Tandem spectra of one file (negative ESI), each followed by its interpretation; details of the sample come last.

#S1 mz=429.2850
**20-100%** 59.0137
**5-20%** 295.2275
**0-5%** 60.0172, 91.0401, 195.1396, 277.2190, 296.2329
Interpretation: C23H41O7-; most likely C23H42O7 as [M-H]-. No structure assigned. Class: Fatty Acyls. (p = 0.73). CE 27.5.
Peaks: 59.0137 = C2H3O2-

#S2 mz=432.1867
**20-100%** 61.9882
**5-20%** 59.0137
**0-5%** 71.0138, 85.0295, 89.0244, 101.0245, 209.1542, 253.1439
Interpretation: Ion formula probably C19H30NO10-. (p = 0.78). CE 27.5.
Peaks: 59.0137 = C2H3O2-

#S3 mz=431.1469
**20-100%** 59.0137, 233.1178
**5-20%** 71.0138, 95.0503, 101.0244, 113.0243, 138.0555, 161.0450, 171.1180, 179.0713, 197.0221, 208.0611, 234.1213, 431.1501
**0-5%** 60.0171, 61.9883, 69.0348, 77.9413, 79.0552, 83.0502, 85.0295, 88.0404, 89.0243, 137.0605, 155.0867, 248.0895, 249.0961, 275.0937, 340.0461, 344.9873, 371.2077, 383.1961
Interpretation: Fragments with one fitting formula: 171.1180 C13H15-, 113.0243 C5H5O3-, 101.0244 C4H5O3-, 95.0503 C6H7O-, 71.0138 C3H3O2-, 59.0137 C2H3O2-. Formula: undetermined. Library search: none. CE 27.5.

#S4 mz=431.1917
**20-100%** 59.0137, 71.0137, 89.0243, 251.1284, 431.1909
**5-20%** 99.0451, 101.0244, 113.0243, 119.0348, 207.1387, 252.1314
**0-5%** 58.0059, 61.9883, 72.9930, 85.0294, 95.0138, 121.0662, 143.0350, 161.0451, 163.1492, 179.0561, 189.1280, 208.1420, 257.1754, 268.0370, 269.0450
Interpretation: C20H31O10-; most likely C20H32O10 as [M-H]-. No structure assigned. (p = 0.99). CE 27.5.
Peaks: 59.0137 = C2H3O2- | 71.0137 = C3H3O2- | 89.0243 = C3H5O3- | 99.0451 = C5H7O2- | 101.0244 = C4H5O3- | 113.0243 = C5H5O3- | 119.0348 = C4H7O4- | 189.1280 = C13H17O- | 207.1387 = C13H19O2- | 431.1909 = precursor

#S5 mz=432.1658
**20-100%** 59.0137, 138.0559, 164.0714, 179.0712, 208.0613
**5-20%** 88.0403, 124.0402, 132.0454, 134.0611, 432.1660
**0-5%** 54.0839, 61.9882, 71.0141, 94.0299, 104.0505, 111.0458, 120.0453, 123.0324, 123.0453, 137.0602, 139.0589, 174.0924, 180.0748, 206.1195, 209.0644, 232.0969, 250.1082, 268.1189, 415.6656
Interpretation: Fragments with one fitting formula: 138.0559 C7H8NO2-, 132.0454 C8H6NO-, 124.0402 C6H6NO2-, 88.0403 C3H6NO2-, 59.0137 C2H3O2-. Formula: undetermined. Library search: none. CE 27.5.

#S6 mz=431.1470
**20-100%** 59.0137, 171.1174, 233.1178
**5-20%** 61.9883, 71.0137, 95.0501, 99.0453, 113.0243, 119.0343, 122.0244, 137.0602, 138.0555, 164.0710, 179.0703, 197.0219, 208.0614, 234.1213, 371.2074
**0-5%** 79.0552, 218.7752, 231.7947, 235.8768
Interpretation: Fragments with one fitting formula: 113.0243 C5H5O3-, 99.0453 C5H7O2-, 95.0501 C6H7O-, 71.0137 C3H3O2-, 59.0137 C2H3O2-. Formula: undetermined. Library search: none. CE 27.5.

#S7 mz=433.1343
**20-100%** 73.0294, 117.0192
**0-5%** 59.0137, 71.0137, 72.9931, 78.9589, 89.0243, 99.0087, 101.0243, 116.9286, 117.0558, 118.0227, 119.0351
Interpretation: Tentative formulas, best first: C18H25O12- (88% of fragment height). The first would be C18H26O12 as [M-H]-. Assuming C18H25O12-: fragments: 117.0192 C4H5O4-, 99.0087 C4H3O3-, 73.0294 C3H5O2-, 59.0137 C2H3O2-. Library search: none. CE 27.5.

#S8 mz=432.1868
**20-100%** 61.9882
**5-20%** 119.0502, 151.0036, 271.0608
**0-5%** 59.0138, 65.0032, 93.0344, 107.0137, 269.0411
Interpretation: Tentative formulas, best first: C19H30NO10- (80% of fragment height). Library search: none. CE 27.5.

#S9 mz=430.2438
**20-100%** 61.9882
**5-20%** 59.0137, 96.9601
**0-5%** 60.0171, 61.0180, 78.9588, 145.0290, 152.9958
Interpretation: Ion formula probably C21H36NO8-. (p = 0.65). CE 27.5.
Peaks: 59.0137 = C2H3O2-

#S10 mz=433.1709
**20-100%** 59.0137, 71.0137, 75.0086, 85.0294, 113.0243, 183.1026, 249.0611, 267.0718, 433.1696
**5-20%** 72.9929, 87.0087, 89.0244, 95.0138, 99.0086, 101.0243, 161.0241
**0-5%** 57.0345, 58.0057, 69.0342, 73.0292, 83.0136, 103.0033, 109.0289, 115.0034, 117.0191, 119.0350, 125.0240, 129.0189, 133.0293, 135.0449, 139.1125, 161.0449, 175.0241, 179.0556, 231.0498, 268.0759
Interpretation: Fragments with one fitting formula: 113.0243 C5H5O3-, 101.0243 C4H5O3-, 99.0086 C4H3O3-, 95.0138 C5H3O2-, 89.0244 C3H5O3-, 87.0087 C3H3O3-, 85.0294 C4H5O2-, 83.0136 C4H3O2-, 75.0086 C2H3O3-, 73.0292 C3H5O2-, 72.9929 C2HO3-, 71.0137 C3H3O2-, 59.0137 C2H3O2-, 57.0345 C3H5O-. Formula: undetermined. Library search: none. CE 27.5.

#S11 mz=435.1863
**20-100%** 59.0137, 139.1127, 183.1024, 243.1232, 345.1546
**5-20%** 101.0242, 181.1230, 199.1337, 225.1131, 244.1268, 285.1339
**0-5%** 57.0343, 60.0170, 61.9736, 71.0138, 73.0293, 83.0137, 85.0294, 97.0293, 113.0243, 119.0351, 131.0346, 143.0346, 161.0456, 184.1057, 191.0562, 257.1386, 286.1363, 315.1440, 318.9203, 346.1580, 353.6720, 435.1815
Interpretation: Fragments with one fitting formula: 101.0242 C4H5O3-, 59.0137 C2H3O2-. Formula: undetermined. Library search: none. CE 27.5.

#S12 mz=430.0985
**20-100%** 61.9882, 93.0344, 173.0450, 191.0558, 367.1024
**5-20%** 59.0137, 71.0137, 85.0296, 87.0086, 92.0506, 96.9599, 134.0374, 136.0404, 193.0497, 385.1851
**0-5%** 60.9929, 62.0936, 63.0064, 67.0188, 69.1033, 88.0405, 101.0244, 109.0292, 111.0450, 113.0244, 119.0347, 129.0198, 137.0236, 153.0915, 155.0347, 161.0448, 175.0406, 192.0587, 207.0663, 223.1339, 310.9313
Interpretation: Fragments with one fitting formula: 93.0344 C6H5O-, 92.0506 C6H6N-, 87.0086 C3H3O3-, 85.0296 C4H5O2-, 71.0137 C3H3O2-, 59.0137 C2H3O2-. Formula: undetermined. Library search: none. CE 27.5.

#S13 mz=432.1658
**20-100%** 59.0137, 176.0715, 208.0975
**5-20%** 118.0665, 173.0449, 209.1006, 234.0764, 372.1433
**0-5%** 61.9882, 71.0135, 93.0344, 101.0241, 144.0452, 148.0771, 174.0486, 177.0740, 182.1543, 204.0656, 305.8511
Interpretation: Fragments with one fitting formula: 118.0665 C8H8N-, 59.0137 C2H3O2-. Formula: undetermined. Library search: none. CE 27.5.

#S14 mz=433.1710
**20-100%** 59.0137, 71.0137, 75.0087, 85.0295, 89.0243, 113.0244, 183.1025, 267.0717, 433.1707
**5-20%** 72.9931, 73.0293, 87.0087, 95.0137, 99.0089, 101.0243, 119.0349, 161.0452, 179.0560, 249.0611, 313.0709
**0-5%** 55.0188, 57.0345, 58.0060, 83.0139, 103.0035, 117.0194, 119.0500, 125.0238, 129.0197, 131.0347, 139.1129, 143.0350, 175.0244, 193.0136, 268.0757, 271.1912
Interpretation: C19H29O11-; most likely C19H30O11 as [M-H]-. No structure assigned. (p = 0.98). CE 27.5.
Peaks: 57.0345 = C3H5O- | 59.0137 = C2H3O2- | 71.0137 = C3H3O2- | 72.9931 = C2HO3- | 73.0293 = C3H5O2- | 75.0087 = C2H3O3- | 83.0139 = C4H3O2- | 85.0295 = C4H5O2- | 87.0087 = C3H3O3- | 89.0243 = C3H5O3- | 95.0137 = C5H3O2- | 99.0089 = C4H3O3- | 101.0243 = C4H5O3- | 103.0035 = C3H3O4- | 113.0244 = C5H5O3- | 117.0194 = C4H5O4- | 119.0349 = C4H7O4- | 119.0500 = C8H7O- | 161.0452 = C6H9O5- | 179.0560 = C6H11O6- | 183.1025 = C10H15O3- | 271.1912 = C15H27O4- | 433.1707 = precursor

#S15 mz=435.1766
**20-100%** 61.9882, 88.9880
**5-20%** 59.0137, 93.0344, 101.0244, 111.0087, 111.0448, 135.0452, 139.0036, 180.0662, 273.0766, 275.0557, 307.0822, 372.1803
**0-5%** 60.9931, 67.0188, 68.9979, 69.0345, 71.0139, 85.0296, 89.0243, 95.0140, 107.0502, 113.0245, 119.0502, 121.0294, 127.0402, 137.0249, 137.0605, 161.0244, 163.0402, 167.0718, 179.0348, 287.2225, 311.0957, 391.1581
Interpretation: Fragments with one fitting formula: 111.0087 C5H3O3-, 101.0244 C4H5O3-, 93.0344 C6H5O-, 59.0137 C2H3O2-. Formula: undetermined. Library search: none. CE 27.5.

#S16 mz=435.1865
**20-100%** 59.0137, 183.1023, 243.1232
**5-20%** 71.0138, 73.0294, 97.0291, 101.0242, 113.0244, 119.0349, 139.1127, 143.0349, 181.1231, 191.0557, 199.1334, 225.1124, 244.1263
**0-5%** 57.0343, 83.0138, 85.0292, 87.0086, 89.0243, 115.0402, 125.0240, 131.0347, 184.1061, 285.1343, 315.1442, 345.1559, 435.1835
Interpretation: Fragments with one fitting formula: 139.1127 C9H15O-, 113.0244 C5H5O3-, 101.0242 C4H5O3-, 73.0294 C3H5O2-, 71.0138 C3H3O2-, 59.0137 C2H3O2-. Formula: undetermined. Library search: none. CE 27.5.

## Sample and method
Source given for the study: Osmanthus fragrans
Mass spectrometer: Q Exactive
Study: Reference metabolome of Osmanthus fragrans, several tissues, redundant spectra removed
